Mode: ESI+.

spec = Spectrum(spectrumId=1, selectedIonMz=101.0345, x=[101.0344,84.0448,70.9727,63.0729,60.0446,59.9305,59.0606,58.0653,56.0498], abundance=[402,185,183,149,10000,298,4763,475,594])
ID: Ion formula probably C3H5N2O2+. Some main peaks are unassigned, so the spectrum may be mixed. tR 14.8 min.

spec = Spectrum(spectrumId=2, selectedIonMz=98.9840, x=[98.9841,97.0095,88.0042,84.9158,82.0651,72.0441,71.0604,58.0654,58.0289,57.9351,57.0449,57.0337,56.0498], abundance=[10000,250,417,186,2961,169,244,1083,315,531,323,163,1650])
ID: Ion formula probably H4O4P+. May be an in-source fragment. tR 14.5 min.

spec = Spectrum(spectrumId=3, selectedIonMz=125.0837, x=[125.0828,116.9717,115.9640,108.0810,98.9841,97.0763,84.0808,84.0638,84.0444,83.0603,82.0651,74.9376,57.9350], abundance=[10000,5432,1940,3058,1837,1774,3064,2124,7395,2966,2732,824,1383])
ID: Fragments with one fitting formula: 108.0810 C7H10N+, 97.0763 C5H9N2+, 84.0808 C5H10N+, 84.0444 C4H6NO+, 83.0603 C4H7N2+, 82.0651 C5H8N+. Commonly read as 84.0808 (lysine or pipecolate immonium), 84.0444 (glutamate or glutamine fragment), though other structures fit. tR 14.9 min.

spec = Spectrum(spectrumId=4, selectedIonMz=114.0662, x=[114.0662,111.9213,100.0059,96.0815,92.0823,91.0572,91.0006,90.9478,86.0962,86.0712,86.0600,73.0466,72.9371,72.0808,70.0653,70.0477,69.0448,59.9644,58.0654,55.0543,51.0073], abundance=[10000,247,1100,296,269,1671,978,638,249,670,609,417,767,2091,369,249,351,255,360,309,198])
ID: The ion is C4H8N3O+. A better scan would help confirm this. tR 15.0 min.

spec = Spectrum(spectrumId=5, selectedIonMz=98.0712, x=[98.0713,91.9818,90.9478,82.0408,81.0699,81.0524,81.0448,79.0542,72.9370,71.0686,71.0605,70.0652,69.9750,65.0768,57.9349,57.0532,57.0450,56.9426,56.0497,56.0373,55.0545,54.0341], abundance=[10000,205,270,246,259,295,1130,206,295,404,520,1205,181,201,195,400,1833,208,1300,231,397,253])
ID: Candidate ion formulas, none certain: C4H8N3+ 0.93. The first would be C4H7N3 as [M+H]+. Under C4H8N3+: fragments: 82.0408 C3H4N3+, 81.0448 C4H5N2+, 71.0605 C3H7N2+, 57.0450 C2H5N2+, 56.0497 C3H6N+, 54.0341 C3H4N+. Neutral losses: NH3 to 81.0448, HCN to 71.0605. tR 14.9 min.

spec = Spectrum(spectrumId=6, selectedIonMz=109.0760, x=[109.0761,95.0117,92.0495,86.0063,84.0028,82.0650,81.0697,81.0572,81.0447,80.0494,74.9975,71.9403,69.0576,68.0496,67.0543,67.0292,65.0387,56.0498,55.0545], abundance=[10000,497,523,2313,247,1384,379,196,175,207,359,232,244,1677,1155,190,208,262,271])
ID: The ion is C6H9N2+. Likely class: Diazines. tR 14.3 min.
Peak assignments: 55.0545 = C4H7+ (loss of C2H2N2) | 56.0498 = C3H6N+ (loss of C3H3N) | 65.0387 = C5H5+ (loss of CH4N2) | 67.0292 = C3H3N2+ (loss of C3H6) | 67.0543 = C5H7+ (loss of CH2N2) | 68.0496 = C4H6N+ (loss of C2H3N) | 80.0494 = C5H6N+ (loss of CH3N) | 81.0447 = C4H5N2+ (loss of C2H4) | 82.0650 = C5H8N+ (loss of HCN) | 92.0495 = C6H6N+ (loss of NH3) | 109.0761 = precursor

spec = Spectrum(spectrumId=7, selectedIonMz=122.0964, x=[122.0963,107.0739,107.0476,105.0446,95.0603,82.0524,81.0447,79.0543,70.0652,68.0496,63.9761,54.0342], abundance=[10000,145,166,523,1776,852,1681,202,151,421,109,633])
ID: Ion formula probably C8H12N+. A better scan would help confirm this. tR 14.3 min.

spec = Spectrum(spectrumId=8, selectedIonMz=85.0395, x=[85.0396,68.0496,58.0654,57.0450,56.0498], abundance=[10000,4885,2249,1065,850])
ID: C3H5N2O+; most likely C3H4N2O as [M+H]+. No structure assigned. tR 15.0 min.

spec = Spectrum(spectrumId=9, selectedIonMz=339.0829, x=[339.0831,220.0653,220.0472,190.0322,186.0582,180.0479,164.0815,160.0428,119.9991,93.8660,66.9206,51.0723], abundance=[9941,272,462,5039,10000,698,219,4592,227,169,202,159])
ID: [M+H]+ of C15H18N2O3S2; best candidate, uncertain: Pyochelin Methyl Ester, COC(=O)C1CSC(C2CSC(c3ccccc3O)=N2)N1C. tR 14.4 min.
Possible structures for C15H18N2O3S2 [M+H]+ (probability): Pyochelin Methyl Ester, COC(=O)C1CSC(C2CSC(c3ccccc3O)=N2)N1C 53% | Thiazostatin B, CN1C(C2CSC(c3ccccc3O)=N2)SCC1(C)C(=O)O 22% | other 25%
Peak assignments: 160.0428 = C6H10NO2S+ (loss of C9H9NOS) | 180.0479 = C9H10NOS+ (loss of C6H9NO2S) | 186.0582 = C8H12NO2S+ (loss of C7H7NOS) | 190.0322 = C10H8NOS+ (loss of C5H11NO2S) | 339.0831 = precursor

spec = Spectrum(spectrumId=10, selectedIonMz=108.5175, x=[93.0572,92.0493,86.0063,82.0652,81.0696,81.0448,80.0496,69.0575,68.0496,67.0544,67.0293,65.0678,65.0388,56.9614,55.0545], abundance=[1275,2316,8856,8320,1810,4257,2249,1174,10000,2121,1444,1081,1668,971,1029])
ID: Not annotated. tR 15.0 min.

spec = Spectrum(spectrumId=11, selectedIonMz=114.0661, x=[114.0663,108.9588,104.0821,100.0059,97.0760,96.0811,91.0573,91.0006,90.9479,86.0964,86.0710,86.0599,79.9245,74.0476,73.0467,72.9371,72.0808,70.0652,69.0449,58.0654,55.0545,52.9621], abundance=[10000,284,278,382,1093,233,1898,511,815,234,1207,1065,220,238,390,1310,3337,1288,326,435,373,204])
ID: The ion is C4H8N3O+. A better scan would help confirm this. tR 14.6 min.

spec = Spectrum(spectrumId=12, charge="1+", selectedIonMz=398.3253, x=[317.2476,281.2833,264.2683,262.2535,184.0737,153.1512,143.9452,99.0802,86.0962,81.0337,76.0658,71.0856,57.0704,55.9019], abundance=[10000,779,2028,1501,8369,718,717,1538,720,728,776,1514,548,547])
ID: Fragments with one fitting formula: 99.0802 C6H11O+, 86.0962 C5H12N+, 81.0337 C5H5O+, 71.0856 C5H11+, 57.0704 C4H9+. tR 14.3 min.

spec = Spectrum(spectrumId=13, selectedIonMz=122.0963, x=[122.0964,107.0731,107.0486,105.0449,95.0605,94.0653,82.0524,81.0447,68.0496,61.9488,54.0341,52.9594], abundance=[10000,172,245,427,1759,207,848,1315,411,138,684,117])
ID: Ion formula probably C8H12N+. A better scan would help confirm this. tR 14.7 min.

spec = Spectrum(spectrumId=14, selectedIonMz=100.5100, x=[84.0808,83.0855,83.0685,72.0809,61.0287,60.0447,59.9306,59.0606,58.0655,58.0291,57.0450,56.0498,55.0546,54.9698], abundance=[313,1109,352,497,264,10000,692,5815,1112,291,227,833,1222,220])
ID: No annotation. tR 14.9 min.

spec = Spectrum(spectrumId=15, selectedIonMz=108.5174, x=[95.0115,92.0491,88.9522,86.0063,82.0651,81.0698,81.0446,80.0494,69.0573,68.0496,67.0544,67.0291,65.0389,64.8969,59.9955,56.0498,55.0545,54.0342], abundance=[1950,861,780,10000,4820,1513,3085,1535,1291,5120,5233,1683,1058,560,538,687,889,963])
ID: No annotation. tR 14.3 min.

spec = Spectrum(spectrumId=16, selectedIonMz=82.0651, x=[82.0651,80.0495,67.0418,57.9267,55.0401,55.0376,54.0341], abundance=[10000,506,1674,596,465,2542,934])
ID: The ion is C5H8N+. A better scan would help confirm this. tR 14.7 min.

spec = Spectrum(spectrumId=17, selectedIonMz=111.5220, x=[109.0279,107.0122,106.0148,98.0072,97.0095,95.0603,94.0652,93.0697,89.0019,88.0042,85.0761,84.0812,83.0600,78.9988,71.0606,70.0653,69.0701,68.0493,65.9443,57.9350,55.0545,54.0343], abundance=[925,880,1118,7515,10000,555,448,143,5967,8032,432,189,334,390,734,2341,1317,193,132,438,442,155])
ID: Unknown. tR 14.4 min.

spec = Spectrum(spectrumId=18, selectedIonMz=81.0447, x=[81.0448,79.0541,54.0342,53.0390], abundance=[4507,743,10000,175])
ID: C4H5N2+; most likely C4H4N2 as [M+H]+. No structure assigned. A better scan would help confirm this. tR 14.6 min.
Possible structures (probability): Pyrimidine, c1cncnc1 as [M+H]+ 31% | 1H-imidazol-5-ylmethanol, OCc1cnc[nH]1 as [M+H-H2O]+ 6% | Pyrazine, c1cnccn1 as [M+H]+ 3% | other 60%
Peak assignments: 54.0342 = C3H4N+ (loss of HCN) | 81.0448 = precursor

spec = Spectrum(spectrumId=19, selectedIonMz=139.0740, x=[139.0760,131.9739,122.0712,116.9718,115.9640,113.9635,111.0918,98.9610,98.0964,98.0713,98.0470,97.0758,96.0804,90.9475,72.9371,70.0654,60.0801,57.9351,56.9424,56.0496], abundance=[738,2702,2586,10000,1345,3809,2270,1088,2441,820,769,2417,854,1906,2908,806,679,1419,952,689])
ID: Likely inorganic or metal-containing ion. tR 14.6 min.

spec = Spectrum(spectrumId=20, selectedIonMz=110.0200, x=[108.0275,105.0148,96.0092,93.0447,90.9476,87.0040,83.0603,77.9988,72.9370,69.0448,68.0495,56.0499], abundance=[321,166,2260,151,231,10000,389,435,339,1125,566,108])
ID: Probably not a sample metabolite as such: magnesium adduct ion, MgC2H4N3O+. A better scan would help confirm this. tR 14.9 min.

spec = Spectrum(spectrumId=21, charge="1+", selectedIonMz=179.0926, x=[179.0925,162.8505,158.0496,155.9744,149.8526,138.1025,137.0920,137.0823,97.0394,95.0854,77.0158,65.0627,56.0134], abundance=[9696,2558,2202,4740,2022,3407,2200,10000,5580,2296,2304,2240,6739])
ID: Ion formula probably C8H11N4O+. tR 14.6 min.
Peak assignments: 56.0134 = C2H2NO+ (loss of C6H9N3) | 97.0394 = C4H5N2O+ (loss of C4H6N2) | 137.0823 = C6H9N4+ (loss of C2H2O) | 179.0925 = precursor

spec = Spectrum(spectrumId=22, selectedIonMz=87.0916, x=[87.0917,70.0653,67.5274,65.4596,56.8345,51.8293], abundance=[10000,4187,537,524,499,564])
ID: C4H11N2+; most likely C4H10N2 as [M+H]+. No structure assigned. A better scan would help confirm this. tR 14.6 min.
Possible structures for C4H10N2 [M+H]+ (probability): Piperazine, C1CNCCN1 34% | 1-Aminopyrrolidine, NN1CCCC1 5% | 3-iminobutan-2-amine, CC(=N)C(C)N 4% | butanimidamide, CCCC(=N)N 4% | Diazinane, C1CCNNC1 3% | other 50%
Peak assignments: 70.0653 = C4H8N+ (loss of NH3) | 87.0917 = precursor

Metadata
Source: Homo sapiens
Sample: treatment: omnivore diet; method: LC-MS/MS positive, data-dependent MS2 setting IE1; material: stool; extract: wet
Data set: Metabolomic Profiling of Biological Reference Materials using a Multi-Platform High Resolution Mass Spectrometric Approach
